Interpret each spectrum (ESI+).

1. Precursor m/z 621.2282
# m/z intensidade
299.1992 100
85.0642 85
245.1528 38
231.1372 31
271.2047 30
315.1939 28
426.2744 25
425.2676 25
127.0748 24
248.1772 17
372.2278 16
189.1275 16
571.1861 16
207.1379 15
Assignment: Fragments with one fitting formula: 127.0748 C7H11O2+, 85.0642 C5H9O+. Observed at 636 s.

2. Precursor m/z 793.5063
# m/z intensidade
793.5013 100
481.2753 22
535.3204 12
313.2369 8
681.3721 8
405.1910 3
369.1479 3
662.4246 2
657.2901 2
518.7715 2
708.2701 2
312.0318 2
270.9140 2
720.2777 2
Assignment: C42H74NaO12+; most likely C42H74O12 as [M+Na]+. No structure assigned. This ion alone may not settle the call. Confidence 0.72. Observed at 686 s.
Peak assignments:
- 369.1479: C25H21O3+
- 481.2753: C24H42NaO8+
- 535.3204: C28H48NaO8+
- 793.5013: C42H74NaO12+ precursor

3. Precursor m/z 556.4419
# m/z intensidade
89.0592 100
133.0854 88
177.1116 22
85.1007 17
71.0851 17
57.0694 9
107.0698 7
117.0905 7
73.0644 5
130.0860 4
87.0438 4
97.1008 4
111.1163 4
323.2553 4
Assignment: Tentatively Octaethylene glycol monododecyl ether, CCCCCCCCCCCCOCCOCCOCCOCCOCCOCCOCCOCCO or a related isomer (C28H58O9, [M+NH4]+). Class: Organooxygen compounds. Confidence 0.56. Observed at 661 s.
Peak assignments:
- 57.0694: C4H9+
- 71.0851: C5H11+
- 73.0644: C4H9O+
- 85.1007: C6H13+
- 87.0438: C4H7O2+
- 89.0592: C4H9O2+
- 97.1008: C7H13+
- 107.0698: C4H11O3+
- 111.1163: C8H15+
- 117.0905: C6H13O2+
- 133.0854: C6H13O3+
- 177.1116: C8H17O4+
Candidates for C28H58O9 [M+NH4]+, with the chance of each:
- 56% Octaethylene glycol monododecyl ether, CCCCCCCCCCCCOCCOCCOCCOCCOCCOCCOCCOCCO
- 44% other

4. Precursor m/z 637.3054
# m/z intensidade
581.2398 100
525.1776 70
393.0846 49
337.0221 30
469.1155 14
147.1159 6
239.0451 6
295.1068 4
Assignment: Tentatively CC(C)(C)c1ccc(OP2(=O)OCC3(CO2)COP(=O)(Oc2ccc(C(C)(C)C)cc2C(C)(C)C)OC3)c(C(C)(C)C)c1 (C33H50O8P2, [M+H]+). Confidence 0.65. Observed at 630 s.
Peak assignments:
- 147.1159: C11H15+
- 239.0451: C11H12O4P+
- 337.0221: C11H15O8P2+
- 393.0846: C15H23O8P2+
- 469.1155: C21H27O8P2+
- 525.1776: C25H35O8P2+
- 581.2398: C29H43O8P2+
Candidates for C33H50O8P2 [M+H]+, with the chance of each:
- 65% CC(C)(C)c1ccc(OP2(=O)OCC3(CO2)COP(=O)(Oc2ccc(C(C)(C)C)cc2C(C)(C)C)OC3)c(C(C)(C)C)c1
- 35% other

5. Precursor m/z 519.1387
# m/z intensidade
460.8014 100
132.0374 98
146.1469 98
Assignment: Likely siloxane background ion. A better scan would help confirm this. Confidence 0.93. Observed at 639 s.

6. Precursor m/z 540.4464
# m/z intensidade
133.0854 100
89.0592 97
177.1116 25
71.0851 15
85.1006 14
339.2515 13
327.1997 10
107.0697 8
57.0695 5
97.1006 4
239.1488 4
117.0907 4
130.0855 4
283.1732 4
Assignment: Tentatively CCCCCCCCCCCCCCOCCOCCOCCOCCOCCOCCOCCO or a related isomer (C28H58O8, [M+NH4]+). Class: Organooxygen compounds. Confidence 0.52. Observed at 641 s.
Peak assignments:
- 57.0695: C4H9+
- 71.0851: C5H11+
- 85.1006: C6H13+
- 97.1006: C7H13+
- 107.0697: C4H11O3+
- 117.0907: C6H13O2+
- 327.1997: C14H31O8+
Candidates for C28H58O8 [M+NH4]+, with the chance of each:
- 33% CCCCCCCCCCCCCCOCCOCCOCCOCCOCCOCCOCCO
- 67% other

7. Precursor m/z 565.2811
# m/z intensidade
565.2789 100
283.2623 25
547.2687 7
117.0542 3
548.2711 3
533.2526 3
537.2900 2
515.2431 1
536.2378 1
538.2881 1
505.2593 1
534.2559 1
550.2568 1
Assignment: C34H37N4O4+; most likely C34H36N4O4 as [M+H]+. No structure assigned. Observed at 660 s.

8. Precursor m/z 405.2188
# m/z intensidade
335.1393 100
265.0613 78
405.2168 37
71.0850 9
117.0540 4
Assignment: C23H34O4P+; most likely C23H33O4P as [M+H]+. No structure assigned. Class: Organic phosphoric acids and derivatives. Confidence 0.85. Observed at 640 s.
Peak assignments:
- 71.0850: C5H11+
- 265.0613: C13H14O4P+
- 335.1393: C18H24O4P+
- 405.2168: C23H34O4P+ precursor
Candidates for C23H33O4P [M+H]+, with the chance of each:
- 17% CCC(C)(C)c1ccc(OP(=O)(OC)Oc2ccc(C(C)(C)CC)cc2)cc1 (in silico)
- 83% other

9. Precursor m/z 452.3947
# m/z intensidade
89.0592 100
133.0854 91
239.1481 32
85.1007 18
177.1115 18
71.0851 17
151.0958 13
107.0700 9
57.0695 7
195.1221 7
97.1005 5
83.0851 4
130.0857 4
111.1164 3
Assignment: [M+NH4]+ of C24H50O6; probably CCCCCCCCCCCCCCOCCOCCOCCOCCOCCO or a near isomer. Confidence 0.73. Observed at 643 s.
Peak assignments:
- 57.0695: C4H9+
- 71.0851: C5H11+
- 83.0851: C6H11+
- 85.1007: C6H13+
- 97.1005: C7H13+
- 107.0700: C4H11O3+
- 151.0958: C6H15O4+
- 195.1221: C8H19O5+
- 239.1481: C10H23O6+
Candidates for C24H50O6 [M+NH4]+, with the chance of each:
- 73% CCCCCCCCCCCCCCOCCOCCOCCOCCOCCO
- 27% other

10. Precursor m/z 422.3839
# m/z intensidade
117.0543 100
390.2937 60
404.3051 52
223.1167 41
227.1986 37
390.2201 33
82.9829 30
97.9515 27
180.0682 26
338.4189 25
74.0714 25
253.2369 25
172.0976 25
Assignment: Ion formula C23H52NO5+; adduct and structure open. A better scan would help confirm this. Observed at 657 s.

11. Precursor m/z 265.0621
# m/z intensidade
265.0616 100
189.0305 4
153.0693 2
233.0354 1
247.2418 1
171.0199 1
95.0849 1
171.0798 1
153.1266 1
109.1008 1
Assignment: Tentatively methyl diphenyl phosphate, COP(=O)(Oc1ccccc1)Oc1ccccc1 (C13H13O4P, [M+H]+). Confidence 0.50. Observed at 638 s.
Peak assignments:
- 95.0849: C7H11+
- 153.0693: C12H9+
- 171.0199: C7H8O3P+
- 171.0798: C12H11O+
- 189.0305: C7H10O4P+
- 233.0354: C12H10O3P+
- 265.0616: C13H14O4P+ precursor
Candidates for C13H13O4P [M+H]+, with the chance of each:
- 50% methyl diphenyl phosphate, COP(=O)(Oc1ccccc1)Oc1ccccc1
- 50% other

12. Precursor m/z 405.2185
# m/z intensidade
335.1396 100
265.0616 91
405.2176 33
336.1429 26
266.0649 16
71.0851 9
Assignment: C23H34O4P+; most likely C23H33O4P as [M+H]+. No structure assigned. Confidence 0.87. Observed at 674 s.
Peak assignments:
- 71.0851: C5H11+
- 265.0616: C13H14O4P+
- 335.1396: C18H24O4P+
- 405.2176: C23H34O4P+ precursor
Candidates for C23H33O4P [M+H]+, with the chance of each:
- 17% CCC(C)(C)c1ccc(OP(=O)(OC)Oc2ccc(C(C)(C)CC)cc2)cc1 (in silico)
- 83% other

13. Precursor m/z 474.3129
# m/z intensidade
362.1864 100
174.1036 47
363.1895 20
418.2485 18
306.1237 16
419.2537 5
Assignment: Ion formula probably C28H45NO3P+. Class: Benzene and substituted derivatives. A better scan would help confirm this. Confidence 0.71. Observed at 646 s.
Peak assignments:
- 306.1237: C16H21NO3P+
- 362.1864: C20H29NO3P+
- 418.2485: C24H37NO3P+
Candidates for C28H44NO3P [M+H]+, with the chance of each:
- 11% CC(C)(C)c1ccc(OP(N)(=O)Oc2ccc(C(C)(C)C)cc2C(C)(C)C)c(C(C)(C)C)c1 (in silico)
- 89% other

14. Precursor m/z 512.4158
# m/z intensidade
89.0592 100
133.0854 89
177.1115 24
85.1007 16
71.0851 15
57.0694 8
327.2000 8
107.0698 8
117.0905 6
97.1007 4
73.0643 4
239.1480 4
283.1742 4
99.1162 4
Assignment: Tentatively Dodecylheptaglycol, CCCCCCCCCCCCOCCOCCOCCOCCOCCOCCOCCO or a related isomer (C26H54O8, [M+NH4]+). Confidence 0.69. Observed at 660 s.
Peak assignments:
- 57.0694: C4H9+
- 71.0851: C5H11+
- 73.0643: C4H9O+
- 85.1007: C6H13+
- 89.0592: C4H9O2+
- 97.1007: C7H13+
- 107.0698: C4H11O3+
- 117.0905: C6H13O2+
- 133.0854: C6H13O3+
- 177.1115: C8H17O4+
- 239.1480: C10H23O6+
- 327.2000: C14H31O8+
Candidates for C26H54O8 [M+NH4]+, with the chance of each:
- 69% Dodecylheptaglycol, CCCCCCCCCCCCOCCOCCOCCOCCOCCOCCOCCO
- 31% other

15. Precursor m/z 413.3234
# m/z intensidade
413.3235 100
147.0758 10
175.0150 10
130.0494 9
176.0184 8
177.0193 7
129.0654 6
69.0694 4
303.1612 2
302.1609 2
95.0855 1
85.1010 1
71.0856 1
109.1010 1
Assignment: Ion formula C22H46NaO5+; adduct and structure open. This ion alone may not settle the call. Observed at 645 s.

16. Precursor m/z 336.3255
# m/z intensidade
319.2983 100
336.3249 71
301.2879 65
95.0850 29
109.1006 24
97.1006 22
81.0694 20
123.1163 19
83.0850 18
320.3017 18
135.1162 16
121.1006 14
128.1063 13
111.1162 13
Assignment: A weak lead: FA 22:2 amide, C22H41NO, [M+H]+. Confidence 0.62. Observed at 686 s.
Peak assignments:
- 81.0694: C6H9+
- 83.0850: C6H11+
- 95.0850: C7H11+
- 97.1006: C7H13+
- 109.1006: C8H13+
- 111.1162: C8H15+
- 121.1006: C9H13+
- 123.1163: C9H15+
- 128.1063: C7H14NO+
- 135.1162: C10H15+
- 301.2879: C22H37+
- 319.2983: C22H39O+
- 336.3249: C22H42NO+ precursor

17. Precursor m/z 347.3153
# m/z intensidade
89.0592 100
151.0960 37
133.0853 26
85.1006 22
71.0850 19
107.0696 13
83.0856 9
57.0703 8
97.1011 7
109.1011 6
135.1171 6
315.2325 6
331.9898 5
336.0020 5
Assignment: Tentatively 2-[2-(2-tetradecoxyethoxy)ethoxy]ethanol, CCCCCCCCCCCCCCOCCOCCOCCO or a related isomer (C20H42O4, [M+H]+). Confidence 0.70. Observed at 645 s.
Peak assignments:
- 57.0703: C4H9+
- 71.0850: C5H11+
- 83.0856: C6H11+
- 85.1006: C6H13+
- 97.1011: C7H13+
- 107.0696: C4H11O3+
- 109.1011: C8H13+
- 135.1171: C10H15+
- 151.0960: C6H15O4+
Candidates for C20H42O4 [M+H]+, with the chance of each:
- 70% 2-[2-(2-tetradecoxyethoxy)ethoxy]ethanol, CCCCCCCCCCCCCCOCCOCCOCCO
- 30% other

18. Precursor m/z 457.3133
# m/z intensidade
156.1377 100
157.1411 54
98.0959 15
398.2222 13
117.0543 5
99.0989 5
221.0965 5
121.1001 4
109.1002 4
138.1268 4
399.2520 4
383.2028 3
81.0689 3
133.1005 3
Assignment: Ion formula C23H46NaO7+; adduct and structure open. This ion alone may not settle the call. Much of the strong signal is not assigned to this ion. Observed at 633 s.

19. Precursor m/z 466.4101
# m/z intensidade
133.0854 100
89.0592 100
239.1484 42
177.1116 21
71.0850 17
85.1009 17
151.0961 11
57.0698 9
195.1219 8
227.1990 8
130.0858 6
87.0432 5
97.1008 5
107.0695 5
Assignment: Tentatively CCCCCCCCCCCCCCCOCCOCCOCCOCCOCCO or a related isomer (C25H52O6, [M+NH4]+). Confidence 0.50. Observed at 657 s.
Peak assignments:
- 57.0698: C4H9+
- 71.0850: C5H11+
- 85.1009: C6H13+
- 87.0432: C4H7O2+
- 97.1008: C7H13+
- 107.0695: C4H11O3+
- 151.0961: C6H15O4+
- 195.1219: C8H19O5+
- 227.1990: C14H27O2+
- 239.1484: C10H23O6+
Candidates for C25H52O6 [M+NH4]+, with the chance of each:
- 50% CCCCCCCCCCCCCCCOCCOCCOCCOCCOCCO
- 50% other

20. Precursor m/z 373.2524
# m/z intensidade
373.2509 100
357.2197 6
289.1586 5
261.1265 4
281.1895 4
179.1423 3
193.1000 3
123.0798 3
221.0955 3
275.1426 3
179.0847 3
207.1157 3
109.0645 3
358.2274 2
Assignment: Ion formula C27H33O+; adduct and structure open. A better scan would help confirm this. Confidence 0.90. Observed at 669 s.
Peak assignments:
- 109.0645: C7H9O+
- 123.0798: C8H11O+
- 179.0847: C14H11+
- 179.1423: C12H19O+
- 193.1000: C15H13+
- 207.1157: C16H15+
- 221.0955: C16H13O+
- 261.1265: C19H17O+
- 275.1426: C20H19O+
- 281.1895: C20H25O+
- 357.2197: C26H29O+
- 358.2274: C26H30O+•
- 373.2509: C27H33O+ precursor

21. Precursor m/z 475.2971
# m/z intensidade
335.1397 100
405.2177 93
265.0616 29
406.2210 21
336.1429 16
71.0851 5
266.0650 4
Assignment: Ion formula probably C28H44O4P+. Class: Organic phosphoric acids and derivatives. Confidence 0.85. Observed at 675 s.
Peak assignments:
- 71.0851: C5H11+
- 265.0616: C13H14O4P+
- 335.1397: C18H24O4P+
- 405.2177: C23H34O4P+

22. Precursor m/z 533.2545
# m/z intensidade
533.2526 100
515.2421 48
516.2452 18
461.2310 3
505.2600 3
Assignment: Ion formula probably C33H33N4O3+. Confidence 0.60. Observed at 648 s.
Peak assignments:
- 461.2310: C30H29N4O+
- 515.2421: C33H31N4O2+
- 533.2526: C33H33N4O3+ precursor

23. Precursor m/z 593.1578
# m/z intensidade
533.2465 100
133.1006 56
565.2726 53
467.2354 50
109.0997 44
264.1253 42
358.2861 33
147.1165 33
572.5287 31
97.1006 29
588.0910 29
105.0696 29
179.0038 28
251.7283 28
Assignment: Fragments with one fitting formula: 147.1165 C11H15+, 133.1006 C10H13+, 105.0696 C8H9+, 97.1006 C7H13+. Observed at 659 s.

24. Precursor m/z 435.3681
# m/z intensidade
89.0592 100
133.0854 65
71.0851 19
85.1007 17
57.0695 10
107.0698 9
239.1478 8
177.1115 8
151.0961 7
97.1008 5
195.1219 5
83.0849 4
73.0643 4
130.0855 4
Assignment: Tentatively CCCCCCCCCCCCCCOCCOCCOCCOCCOCCO or a related isomer (C24H50O6, [M+H]+). Class: Organooxygen compounds. Confidence 0.53. Observed at 643 s.
Peak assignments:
- 57.0695: C4H9+
- 71.0851: C5H11+
- 83.0849: C6H11+
- 85.1007: C6H13+
- 97.1008: C7H13+
- 107.0698: C4H11O3+
- 151.0961: C6H15O4+
- 195.1219: C8H19O5+
- 239.1478: C10H23O6+
Candidates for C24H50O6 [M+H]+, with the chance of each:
- 53% CCCCCCCCCCCCCCOCCOCCOCCOCCOCCO
- 47% other

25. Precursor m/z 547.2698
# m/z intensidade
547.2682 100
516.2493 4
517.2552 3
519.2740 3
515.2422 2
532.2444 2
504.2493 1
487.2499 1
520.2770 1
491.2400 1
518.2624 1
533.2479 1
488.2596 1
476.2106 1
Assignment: Ion formula probably C34H35N4O3+. Confidence 0.54. Observed at 679 s.
Peak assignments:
- 476.2106: C34H26N3+
- 504.2493: C32H32N4O2+•
- 515.2422: C33H31N4O2+
- 516.2493: C33H32N4O2+•
- 519.2740: C33H35N4O2+
- 532.2444: C33H32N4O3+•
- 547.2682: C34H35N4O3+ precursor
Candidates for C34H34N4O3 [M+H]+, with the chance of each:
- 45% C=CC1=C(C)C2=NC1=CC1=NC(=CC3=C(C)C4=C(O)C5(OC)C(=O)CCC6C(=C5C4=N3)NC(=C2)C6C)C(CC)=C1C
- 55% other

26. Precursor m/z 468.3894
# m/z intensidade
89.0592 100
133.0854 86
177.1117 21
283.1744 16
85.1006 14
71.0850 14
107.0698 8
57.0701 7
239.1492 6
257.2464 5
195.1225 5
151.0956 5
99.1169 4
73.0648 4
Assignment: C24H54NO7+; most likely C24H50O7 as [M+NH4]+. No structure assigned. Confidence 0.81. Observed at 656 s.
Peak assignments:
- 57.0701: C4H9+
- 71.0850: C5H11+
- 85.1006: C6H13+
- 107.0698: C4H11O3+
- 151.0956: C6H15O4+
- 195.1225: C8H19O5+
- 257.2464: C16H33O2+
- 283.1744: C12H27O7+
Candidates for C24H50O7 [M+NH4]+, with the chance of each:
- 38% Hexaethylene glycol monododecyl ether, CCCCCCCCCCCCOCCOCCOCCOCCOCCOCCO
- 5% CCCCCCCCCCC(C)OCCOCCOCCOCCOCCOCCO (in silico)
- 57% other

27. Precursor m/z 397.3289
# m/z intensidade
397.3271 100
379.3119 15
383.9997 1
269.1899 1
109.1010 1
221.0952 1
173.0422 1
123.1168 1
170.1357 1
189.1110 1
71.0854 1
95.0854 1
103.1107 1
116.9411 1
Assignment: Ion formula C22H46NaO4+; adduct and structure open. This ion alone may not settle the call. Observed at 673 s.

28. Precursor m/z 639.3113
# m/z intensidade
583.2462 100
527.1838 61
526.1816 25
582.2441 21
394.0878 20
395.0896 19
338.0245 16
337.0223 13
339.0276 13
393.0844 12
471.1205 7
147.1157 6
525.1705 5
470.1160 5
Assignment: Ion formula probably C33H51O8P2+. The selected precursor is its M+2 isotope peak. Observed at 629 s.

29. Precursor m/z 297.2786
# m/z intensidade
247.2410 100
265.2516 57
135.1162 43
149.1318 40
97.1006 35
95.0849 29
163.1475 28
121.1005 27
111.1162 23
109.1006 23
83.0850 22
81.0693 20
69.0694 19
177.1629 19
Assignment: C19H37O2+; most likely C19H36O2 as [M+H]+. No structure assigned. Confidence 0.83. Observed at 636 s.
Peak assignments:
- 69.0694: C5H9+
- 81.0693: C6H9+
- 83.0850: C6H11+
- 95.0849: C7H11+
- 97.1006: C7H13+
- 109.1006: C8H13+
- 111.1162: C8H15+
- 121.1005: C9H13+
- 135.1162: C10H15+
- 149.1318: C11H17+
- 163.1475: C12H19+
- 247.2410: C18H31+
- 265.2516: C18H33O+

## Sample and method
Source given for the study: environmental samples
Acquired on: LTQ Orbitrap Elite
Site: Border Field
Extract: PPL solid-phase extraction
Setting: surf zone
Material: seawater or river water
Latitude and longitude as deposited: 32.54 N, 117.13 W
Method: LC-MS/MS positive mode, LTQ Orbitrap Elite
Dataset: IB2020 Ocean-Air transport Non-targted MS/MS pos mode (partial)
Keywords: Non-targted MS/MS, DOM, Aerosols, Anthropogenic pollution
